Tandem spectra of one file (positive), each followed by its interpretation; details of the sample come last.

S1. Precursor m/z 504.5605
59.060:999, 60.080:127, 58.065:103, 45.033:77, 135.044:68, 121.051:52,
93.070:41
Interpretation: Small ions: 121.051 C5H5N4+, 59.060 C2H7N2+, 58.065 C3H8N+. RT 301 s.

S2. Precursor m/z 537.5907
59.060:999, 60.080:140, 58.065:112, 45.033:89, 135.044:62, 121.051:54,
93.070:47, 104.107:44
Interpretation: Small ions: 121.051 C5H5N4+, 59.060 C2H7N2+, 58.065 C3H8N+. RT 297 s.

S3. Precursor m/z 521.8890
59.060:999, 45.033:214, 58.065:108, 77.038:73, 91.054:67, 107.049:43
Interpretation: Small ions: 91.054 C7H7+, 77.038 C6H5+, 59.060 C2H7N2+, 58.065 C3H8N+. RT 315 s.

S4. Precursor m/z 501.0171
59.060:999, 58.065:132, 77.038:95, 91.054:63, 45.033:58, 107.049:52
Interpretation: Small ions: 107.049 C7H7O+, 91.054 C7H7+, 77.038 C6H5+, 59.060 C2H7N2+, 58.065 C3H8N+. RT 306 s.

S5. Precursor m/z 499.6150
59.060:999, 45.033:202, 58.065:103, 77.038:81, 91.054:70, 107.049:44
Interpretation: Small ions: 91.054 C7H7+, 77.038 C6H5+, 59.060 C2H7N2+, 58.065 C3H8N+. RT 313 s.

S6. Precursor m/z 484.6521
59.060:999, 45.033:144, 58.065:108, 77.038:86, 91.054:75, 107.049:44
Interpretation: Small ions: 91.054 C7H7+, 59.060 C2H7N2+, 58.065 C3H8N+. RT 311 s.

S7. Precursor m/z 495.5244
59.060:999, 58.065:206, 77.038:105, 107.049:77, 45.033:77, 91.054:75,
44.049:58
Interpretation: Tentative formulas, best first: C32H67N2O+ (score 0.69, explains 56%). If right, neutral C32H66N2O, [M+H]+. If C32H67N2O+: peaks explained: 91.054 C7H7+, 77.038 C6H5+, 59.060 C2H7N2+, 58.065 C3H8N+, 45.033 C2H5O+, 44.049 C2H6N+. RT 294 s.

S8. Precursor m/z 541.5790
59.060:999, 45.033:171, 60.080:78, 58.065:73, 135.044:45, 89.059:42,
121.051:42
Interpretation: Small ions: 59.060 C2H7N2+, 58.065 C3H8N+. RT 311 s.

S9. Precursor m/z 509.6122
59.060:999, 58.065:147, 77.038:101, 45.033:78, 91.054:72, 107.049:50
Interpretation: Small ions: 107.049 C7H7O+, 91.054 C7H7+, 77.038 C6H5+, 59.060 C2H7N2+, 58.065 C3H8N+. RT 307 s.

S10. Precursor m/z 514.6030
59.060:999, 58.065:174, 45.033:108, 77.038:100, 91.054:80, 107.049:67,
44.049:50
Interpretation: Small ions: 107.049 C7H7O+, 91.054 C7H7+, 77.038 C6H5+, 59.060 C2H7N2+, 58.065 C3H8N+. RT 299 s.

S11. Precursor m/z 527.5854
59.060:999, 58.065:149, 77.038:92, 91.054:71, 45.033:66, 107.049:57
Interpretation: Small ions: 107.049 C7H7O+, 91.054 C7H7+, 77.038 C6H5+, 59.060 C2H7N2+, 58.065 C3H8N+. RT 302 s.

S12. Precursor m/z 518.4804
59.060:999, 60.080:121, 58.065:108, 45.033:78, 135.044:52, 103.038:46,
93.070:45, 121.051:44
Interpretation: Small ions: 59.060 C2H7N2+, 58.065 C3H8N+. RT 300 s.

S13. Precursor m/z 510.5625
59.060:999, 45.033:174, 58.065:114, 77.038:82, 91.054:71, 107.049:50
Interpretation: Small ions: 107.049 C7H7O+, 91.054 C7H7+, 77.038 C6H5+, 59.060 C2H7N2+, 58.065 C3H8N+. RT 312 s.

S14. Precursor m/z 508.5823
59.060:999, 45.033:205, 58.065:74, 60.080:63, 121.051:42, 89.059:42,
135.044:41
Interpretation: Small ions: 59.060 C2H7N2+, 58.065 C3H8N+. RT 313 s.

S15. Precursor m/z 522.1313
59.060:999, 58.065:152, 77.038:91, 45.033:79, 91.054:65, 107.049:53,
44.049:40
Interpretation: Tentative formulas, best first: C17H24N5O14+ (score 0.12, explains 67%). Small ions: 107.049 C7H7O+, 91.054 C7H7+, 77.038 C6H5+, 59.060 C2H7N2+, 58.065 C3H8N+. RT 302 s.

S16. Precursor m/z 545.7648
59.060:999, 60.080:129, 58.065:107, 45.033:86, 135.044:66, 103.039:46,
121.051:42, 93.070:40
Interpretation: Small ions: 59.060 C2H7N2+, 58.065 C3H8N+. RT 299 s.

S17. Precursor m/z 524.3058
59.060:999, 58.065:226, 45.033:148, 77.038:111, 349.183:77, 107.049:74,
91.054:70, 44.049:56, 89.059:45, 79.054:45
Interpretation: Small ions: 107.049 C7H7O+, 91.054 C7H7+, 77.038 C6H5+, 59.060 C2H7N2+, 58.065 C3H8N+. RT 292 s.

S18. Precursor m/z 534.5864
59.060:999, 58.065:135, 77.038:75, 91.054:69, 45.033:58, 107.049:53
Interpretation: Small ions: 107.049 C7H7O+, 91.054 C7H7+, 77.038 C6H5+, 59.060 C2H7N2+, 58.065 C3H8N+. RT 305 s.

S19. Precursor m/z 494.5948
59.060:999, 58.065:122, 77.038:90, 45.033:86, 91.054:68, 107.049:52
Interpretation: Small ions: 107.049 C7H7O+, 91.054 C7H7+, 77.038 C6H5+, 59.060 C2H7N2+, 58.065 C3H8N+. RT 308 s.

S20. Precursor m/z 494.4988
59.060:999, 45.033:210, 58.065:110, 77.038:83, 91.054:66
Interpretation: Small ions: 91.054 C7H7+, 59.060 C2H7N2+, 58.065 C3H8N+. RT 315 s.

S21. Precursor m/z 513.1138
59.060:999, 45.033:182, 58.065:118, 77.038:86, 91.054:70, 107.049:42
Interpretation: Tentative formulas, best first: C24H21N2O11+ (score 0.45, explains 60%). Small ions: 91.054 C7H7+, 77.038 C6H5+, 59.060 C2H7N2+, 58.065 C3H8N+. RT 312 s.

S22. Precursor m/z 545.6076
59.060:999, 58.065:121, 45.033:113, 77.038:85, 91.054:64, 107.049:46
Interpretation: Small ions: 91.054 C7H7+, 77.038 C6H5+, 59.060 C2H7N2+, 58.065 C3H8N+. RT 310 s.

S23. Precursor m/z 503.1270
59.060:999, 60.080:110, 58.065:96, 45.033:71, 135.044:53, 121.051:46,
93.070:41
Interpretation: Small ions: 59.060 C2H7N2+, 58.065 C3H8N+. RT 303 s.

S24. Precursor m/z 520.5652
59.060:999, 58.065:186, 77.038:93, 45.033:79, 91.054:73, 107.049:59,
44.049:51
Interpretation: Small ions: 107.049 C7H7O+, 91.054 C7H7+, 77.038 C6H5+, 59.060 C2H7N2+, 58.065 C3H8N+. RT 297 s.

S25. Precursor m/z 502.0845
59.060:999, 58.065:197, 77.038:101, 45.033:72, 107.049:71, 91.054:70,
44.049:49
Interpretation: Small ions: 107.049 C7H7O+, 91.054 C7H7+, 77.038 C6H5+, 59.060 C2H7N2+, 58.065 C3H8N+. RT 296 s.

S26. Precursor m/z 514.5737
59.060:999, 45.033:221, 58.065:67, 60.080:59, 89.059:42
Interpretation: Small ions: 59.060 C2H7N2+, 58.065 C3H8N+. RT 315 s.

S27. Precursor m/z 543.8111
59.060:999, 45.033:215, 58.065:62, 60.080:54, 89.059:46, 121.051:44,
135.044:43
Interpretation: Small ions: 59.060 C2H7N2+, 58.065 C3H8N+. RT 314 s.

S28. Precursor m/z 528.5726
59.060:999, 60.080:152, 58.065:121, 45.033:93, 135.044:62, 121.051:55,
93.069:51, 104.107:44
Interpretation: Small ions: 121.051 C5H5N4+, 60.080 C3H10N+, 59.060 C2H7N2+, 58.065 C3H8N+. RT 296 s.

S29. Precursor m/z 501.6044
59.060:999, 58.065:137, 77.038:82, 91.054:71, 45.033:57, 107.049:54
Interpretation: Small ions: 107.049 C7H7O+, 91.054 C7H7+, 77.038 C6H5+, 59.060 C2H7N2+, 58.065 C3H8N+. RT 305 s.

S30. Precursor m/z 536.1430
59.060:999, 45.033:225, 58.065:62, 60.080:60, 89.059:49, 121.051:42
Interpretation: Small ions: 59.060 C2H7N2+, 58.065 C3H8N+. RT 314 s.

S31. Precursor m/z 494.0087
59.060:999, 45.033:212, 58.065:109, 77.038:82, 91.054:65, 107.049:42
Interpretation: Small ions: 91.054 C7H7+, 77.038 C6H5+, 59.060 C2H7N2+, 58.065 C3H8N+. RT 314 s.

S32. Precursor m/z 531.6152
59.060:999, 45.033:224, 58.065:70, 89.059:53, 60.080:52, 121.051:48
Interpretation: Small ions: 89.059 C4H9O2+, 59.060 C2H7N2+, 58.065 C3H8N+. RT 316 s.

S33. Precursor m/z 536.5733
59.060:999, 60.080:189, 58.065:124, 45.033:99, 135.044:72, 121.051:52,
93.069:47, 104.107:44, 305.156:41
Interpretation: Small ions: 121.051 C5H5N4+, 59.060 C2H7N2+, 58.065 C3H8N+. RT 294 s.

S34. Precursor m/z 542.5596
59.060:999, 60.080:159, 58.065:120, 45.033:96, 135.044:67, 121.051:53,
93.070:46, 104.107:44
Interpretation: Small ions: 121.051 C5H5N4+, 59.060 C2H7N2+, 58.065 C3H8N+. RT 295 s.

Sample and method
Organism listed for the study: Water
Material: river water passive sampler extract
Method: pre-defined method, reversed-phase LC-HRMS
Tags: Network
Repository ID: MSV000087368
